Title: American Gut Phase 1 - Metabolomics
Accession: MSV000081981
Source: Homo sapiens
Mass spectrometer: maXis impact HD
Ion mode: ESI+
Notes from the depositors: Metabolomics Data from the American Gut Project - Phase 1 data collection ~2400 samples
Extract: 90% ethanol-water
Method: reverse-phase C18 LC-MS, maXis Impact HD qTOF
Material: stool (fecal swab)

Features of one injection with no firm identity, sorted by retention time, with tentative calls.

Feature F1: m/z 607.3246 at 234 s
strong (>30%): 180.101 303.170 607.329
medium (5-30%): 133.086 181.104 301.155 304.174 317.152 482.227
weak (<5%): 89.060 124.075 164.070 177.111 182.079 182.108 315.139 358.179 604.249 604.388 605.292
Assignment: By mass alone: 133.086 C6H13O3+, 124.075 C7H10NO+, 89.060 C4H9O2+.

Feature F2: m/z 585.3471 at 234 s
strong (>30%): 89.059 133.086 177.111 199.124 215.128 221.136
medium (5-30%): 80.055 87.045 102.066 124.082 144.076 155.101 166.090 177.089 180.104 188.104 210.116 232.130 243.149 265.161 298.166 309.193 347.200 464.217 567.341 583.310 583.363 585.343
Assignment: Best ion formula, uncertain: C27H53O13+. A better scan would help confirm this.

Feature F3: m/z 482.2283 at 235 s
strong (>30%): 358.151 [C19H22N2O5+•] 359.159 [C19H23N2O5+ (loss of C7H9NO)] 482.228 [precursor]
medium (5-30%): 135.067 [C8H9NO+•] 136.070 152.068 166.091 197.105 198.111 221.140 225.101 [C14H13N2O+] 226.111 240.126 [C15H16N2O+•] 256.123 269.128 [C16H17N2O2+] 271.144 [C16H19N2O2+] 281.127 [C17H17N2O2+] 299.141 [C20H17N3+•] 330.151 331.163 332.159 [C17H22N3O4+ (loss of C9H10O2)] 341.146 360.159 [C23H22NO3+ (loss of C3H10N2O3)] 454.233 [C25H32N3O5+ (loss of CO)] 465.211 466.192 479.229 480.193
Assignment: C26H32N3O6+; most likely C26H31N3O6 as [M+H]+. No structure assigned. A better scan would help confirm this.

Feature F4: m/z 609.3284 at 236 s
strong (>30%): 180.101 [C10H14NO2+] 303.170 [C17H23N2O3+]
medium (5-30%): 89.060 102.067 124.078 133.087 166.086 [C9H12NO2+] 177.111 181.104 182.078 188.104 199.126 210.115 221.138 301.153 304.170 [C21H22NO+] 484.245 607.319 609.329 [precursor]
weak (<5%): 87.045 [C4H7O2+] 144.075 164.069 [C9H10NO2+] 287.138 [C16H19N2O3+] 606.310
Assignment: C33H45N4O7+; most likely C33H44N4O7 as [M+H]+. No structure assigned.
Structure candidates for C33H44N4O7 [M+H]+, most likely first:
  CCC1=C(C)C(Cc2[nH]c(Cc3[nH]c(CC4NC(=O)C(C)=C4CCO)c(C)c3CCC(=O)O)c(CCC(=O)O)c2C)NC1=O: 0.30
  CC=C1C(=O)NC(Cc2[nH]c(Cc3[nH]c(=CC4NC(=O)C(C)C4CC)c(=CO)c3CCC(=O)O)c(CCC(=O)O)c2C)C1C: 0.04
  CCC1C(=O)NC(Cc2[nH]c(Cc3[nH]c(C=C4NC(=O)C(C)C4CC)c(C)c3CCC(=O)O)c(CCC(=O)O)c2C)C1=CO: 0.04
  other: 0.62

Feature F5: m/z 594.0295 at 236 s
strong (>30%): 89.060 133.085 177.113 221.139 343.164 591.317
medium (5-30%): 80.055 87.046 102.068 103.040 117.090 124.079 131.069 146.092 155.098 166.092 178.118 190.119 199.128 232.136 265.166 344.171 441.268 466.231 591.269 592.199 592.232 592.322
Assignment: By mass alone: 146.092 C5H12N3O2+, 89.060 C4H9O2+. Often a marker: 89.060 (polyethylene glycol unit); isomers are possible.

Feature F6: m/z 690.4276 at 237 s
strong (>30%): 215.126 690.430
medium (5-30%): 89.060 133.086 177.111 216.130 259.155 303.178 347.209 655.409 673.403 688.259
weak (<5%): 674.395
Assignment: Best ion formula, uncertain: C31H64NO15+. Another ion of the same compound would help confirm this.

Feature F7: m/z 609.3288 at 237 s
strong (>30%): 89.059 133.085 180.102 [C10H14NO2+] 303.171 [C17H23N2O3+]
medium (5-30%): 80.055 87.044 [C4H7O2+] 124.076 146.092 [C5H12N3O2+] 155.100 164.071 [C9H10NO2+] 177.111 181.106 182.079 199.128 221.140 243.151 301.153 [C17H21N2O3+] 304.171 484.243 [C26H34N3O6+ (loss of C7H11NO)] 485.251 607.309 609.328 [precursor]
weak (<5%): 102.067 265.164 [C12H25O6+]
Assignment: C33H45N4O7+; most likely C33H44N4O7 as [M+H]+. No structure assigned.
Structure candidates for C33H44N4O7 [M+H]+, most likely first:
  CCC1=C(C)C(Cc2[nH]c(Cc3[nH]c(CC4NC(=O)C(C)=C4CCO)c(C)c3CCC(=O)O)c(CCC(=O)O)c2C)NC1=O: 0.30
  CC=C1C(=O)NC(Cc2[nH]c(Cc3[nH]c(=CC4NC(=O)C(C)C4CC)c(=CO)c3CCC(=O)O)c(CCC(=O)O)c2C)C1C: 0.04
  CCC1C(=O)NC(Cc2[nH]c(Cc3[nH]c(C=C4NC(=O)C(C)C4CC)c(C)c3CCC(=O)O)c(CCC(=O)O)c2C)C1=CO: 0.04
  other: 0.62

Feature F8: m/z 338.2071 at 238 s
strong (>30%): 207.113 [C11H15N2O2+ (loss of C6H13NO2)] 338.206 [precursor]
medium (5-30%): 179.118 [C10H15N2O+ (loss of C7H13NO3)] 208.119 336.196
weak (<5%): 101.072 107.087 123.046 137.073 149.110 156.094 157.097 [C7H13N2O2+ (loss of C10H15NO2)] 167.106 [C10H15O2+ (loss of C7H13N3O2)] 172.084 176.105 178.068 180.126 185.017 194.156 201.084 216.030 223.114 239.113 240.177 256.147 264.214 335.100 336.122
Assignment: Best ion formula, uncertain: C17H28N3O4+. A better scan would help confirm this.

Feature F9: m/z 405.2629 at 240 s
strong (>30%): 323.236 [C23H31O+ (loss of CH6O4)] 351.232 [C24H31O2+ (loss of 3 H2O)] 369.244 387.252 [C24H35O4+ (loss of H2O)]
medium (5-30%): 131.087 145.100 [C11H13+] 159.117 [C12H15+] 197.131 199.150 209.130 243.138 [C16H19O2+ (loss of C8H18O3)] 293.186 305.231 [C16H33O5+ (loss of C8H4)] 324.243 333.220 [C24H29O+ (loss of H8O4)] 341.245 [C23H33O2+ (loss of CH2O2 + H2O)] 352.232 353.245 370.246 371.259 385.228 388.255 389.268 403.251 405.263 [precursor]
weak (<5%): 183.116 [C14H15+] 225.166 325.243
Assignment: C24H37O5+; most likely C24H36O5 as [M+H]+. No structure assigned. Likely class: Steroids and steroid derivatives.
Structure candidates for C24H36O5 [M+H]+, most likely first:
  7beta-hydroxy-3,12-dioxo-5beta-cholan-24-oate, CC(CCC(=O)O)C1CCC2C3C(O)CC4CC(=O)CCC4(C)C3CC(=O)C12C: 0.19
  3alpha-Hydroxy-1,7-dioxo-5beta-cholan-24-oic Acid, CC(CCC(=O)O)C1CCC2C3C(=O)CC4CC(O)CC(=O)C4(C)C3CCC12C: 0.05
  6,7-diketolithocholic acid, CC(CCC(=O)O)C1CCC2C3C(=O)C(=O)C4CC(O)CCC4(C)C3CCC12C: 0.05
  2beta,3beta-Dihydroxy-6-oxo-5alpha-chol-7-en-24-oic acid, CC(CCC(=O)O)C1CCC2C3=CC(=O)C4CC(O)C(O)CC4(C)C3CCC21C: 0.03
  other: 0.68

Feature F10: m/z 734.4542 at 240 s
strong (>30%): 215.128 [C11H19O4+] 734.452 [precursor]
medium (5-30%): 89.061 [C4H9O2+] 133.085 [C6H13O3+] 137.082 157.099 177.112 [C8H17O4+] 216.134 241.142 259.152 260.161 268.115 303.178 347.207 [C17H31O7+] 699.420 717.430
weak (<5%): 79.054 [C6H7+] 83.048 [C5H7O+] 93.070 [C7H9+] 135.078 147.117 [C11H15+] 193.098 308.183 333.204 [C20H29O4+] 350.207 397.216 [C28H29O2+] 400.239 726.940
Assignment: C33H68NO16+; most likely C33H64O16 as [M+NH4]+. No structure assigned. A better scan would help confirm this.

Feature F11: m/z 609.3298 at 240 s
strong (>30%): 180.101 [C10H14NO2+] 303.170 [C17H23N2O3+] 609.331 [precursor]
medium (5-30%): 124.075 [C7H10NO+] 164.071 [C9H10NO2+] 181.106 182.080 [C9H12NO3+] 287.140 [C16H19N2O3+] 304.171 305.185 [C17H25N2O3+] 484.245 485.243 [C30H33N2O4+ (loss of C3H12N2O3)]
weak (<5%): 177.112
Assignment: C33H45N4O7+; most likely C33H44N4O7 as [M+H]+. No structure assigned. Likely class: Tetrapyrroles and derivatives.
Structure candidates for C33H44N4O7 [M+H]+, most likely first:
  CCC1=C(C)C(Cc2[nH]c(Cc3[nH]c(CC4NC(=O)C(C)=C4CCO)c(C)c3CCC(=O)O)c(CCC(=O)O)c2C)NC1=O: 0.30
  CC=C1C(=O)NC(Cc2[nH]c(Cc3[nH]c(=CC4NC(=O)C(C)C4CC)c(=CO)c3CCC(=O)O)c(CCC(=O)O)c2C)C1C: 0.04
  CCC1C(=O)NC(Cc2[nH]c(Cc3[nH]c(C=C4NC(=O)C(C)C4CC)c(C)c3CCC(=O)O)c(CCC(=O)O)c2C)C1=CO: 0.04
  other: 0.62

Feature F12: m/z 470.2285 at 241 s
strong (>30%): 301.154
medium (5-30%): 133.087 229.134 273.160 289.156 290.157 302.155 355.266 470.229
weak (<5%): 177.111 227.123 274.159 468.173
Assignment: Formula candidates: C20H37N3NaO6S+, score 0.09.

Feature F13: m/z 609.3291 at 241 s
strong (>30%): 180.101 [C10H14NO2+] 303.169 [C17H23N2O3+] 609.330 [precursor]
medium (5-30%): 124.075 [C7H10NO+] 164.071 [C9H10NO2+] 181.106 182.080 [C9H12NO3+] 304.174 305.185 [C17H25N2O3+] 484.244 [C26H34N3O6+ (loss of C7H11NO)] 485.249 607.312
weak (<5%): 287.141
Assignment: C33H45N4O7+; most likely C33H44N4O7 as [M+H]+. No structure assigned.
Structure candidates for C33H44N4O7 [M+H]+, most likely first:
  CCC1=C(C)C(Cc2[nH]c(Cc3[nH]c(CC4NC(=O)C(C)=C4CCO)c(C)c3CCC(=O)O)c(CCC(=O)O)c2C)NC1=O: 0.30
  CC=C1C(=O)NC(Cc2[nH]c(Cc3[nH]c(=CC4NC(=O)C(C)C4CC)c(=CO)c3CCC(=O)O)c(CCC(=O)O)c2C)C1C: 0.04
  CCC1C(=O)NC(Cc2[nH]c(Cc3[nH]c(C=C4NC(=O)C(C)C4CC)c(C)c3CCC(=O)O)c(CCC(=O)O)c2C)C1=CO: 0.04
  other: 0.62

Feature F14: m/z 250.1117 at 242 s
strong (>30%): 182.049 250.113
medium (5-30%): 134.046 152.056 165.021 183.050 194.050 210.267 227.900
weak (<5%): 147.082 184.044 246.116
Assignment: Neutral losses: C4H8 to 194.050, C5H8 to 182.049.

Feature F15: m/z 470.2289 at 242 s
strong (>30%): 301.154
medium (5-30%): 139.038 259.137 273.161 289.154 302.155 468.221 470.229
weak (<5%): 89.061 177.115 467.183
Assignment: Formula candidates: C20H37N3NaO6S+, score 0.09.

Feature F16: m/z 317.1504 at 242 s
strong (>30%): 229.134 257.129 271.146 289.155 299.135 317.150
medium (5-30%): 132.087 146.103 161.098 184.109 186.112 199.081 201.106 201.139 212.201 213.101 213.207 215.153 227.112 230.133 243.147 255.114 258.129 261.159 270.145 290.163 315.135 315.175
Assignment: The ion is C17H21N2O4+. A better scan would help confirm this.

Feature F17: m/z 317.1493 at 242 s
strong (>30%): 212.201 229.133 [C14H17N2O+ (loss of C3H4O3)] 257.128 [C15H17N2O2+ (loss of C2H4O2)] 271.144 [C16H19N2O2+ (loss of CH2O2)] 289.154 [C16H21N2O3+ (loss of CO)] 299.139 [C17H19N2O3+ (loss of H2O)]
medium (5-30%): 110.059 134.061 152.070 [C8H10NO2+ (loss of C9H11NO2)] 154.079 184.076 185.109 188.108 [C12H14NO+ (loss of C5H7NO3)] 193.043 200.102 201.099 201.136 202.125 204.064 212.103 [C11H16O4+•] 213.107 213.203 214.107 [C10H16NO4+ (loss of C7H5N)] 216.124 227.117 [C14H15N2O+ (loss of C3H6O3)] 256.117 272.150 [C16H20N2O2+•] 315.258
Assignment: C17H21N2O4+; most likely C17H20N2O4 as [M+H]+. No structure assigned.

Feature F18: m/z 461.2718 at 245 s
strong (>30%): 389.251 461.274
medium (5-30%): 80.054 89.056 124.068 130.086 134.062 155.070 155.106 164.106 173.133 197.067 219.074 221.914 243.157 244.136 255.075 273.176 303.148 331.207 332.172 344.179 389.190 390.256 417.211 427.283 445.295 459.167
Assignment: Neutral losses: H2S to 427.283. By mass alone: 155.106 C9H15O2+, 155.070 C8H11O3+.

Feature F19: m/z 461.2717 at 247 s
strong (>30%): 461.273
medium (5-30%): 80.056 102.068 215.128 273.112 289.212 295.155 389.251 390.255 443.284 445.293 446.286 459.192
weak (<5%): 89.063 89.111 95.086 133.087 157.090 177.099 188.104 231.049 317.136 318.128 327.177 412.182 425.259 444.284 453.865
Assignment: Best ion formula, uncertain: C27H41O4S+. Another ion of the same compound would help confirm this.
